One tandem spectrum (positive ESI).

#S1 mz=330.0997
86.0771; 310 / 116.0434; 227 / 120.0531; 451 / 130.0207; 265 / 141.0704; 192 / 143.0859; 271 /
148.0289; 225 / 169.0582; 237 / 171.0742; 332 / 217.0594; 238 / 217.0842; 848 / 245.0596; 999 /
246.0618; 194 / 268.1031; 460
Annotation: Fragments with one fitting formula: 143.0859 C11H11+, 141.0704 C11H9+. No confident formula. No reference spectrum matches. tR 151 s.

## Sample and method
Species named by the depositors: Homo sapiens
MS platform: maXis
Study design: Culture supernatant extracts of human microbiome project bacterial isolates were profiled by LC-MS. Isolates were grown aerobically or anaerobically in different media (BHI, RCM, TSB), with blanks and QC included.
Run details: setting: anaerobic; extract: SPE, 100% methanol elution; material: culture supernatant; method: C18 reverse phase, positive ESI, maXis Impact HD; medium: tryptic soy broth; strain: Bacteroides dorei CL03T12C01
Study: HMP cultures full set
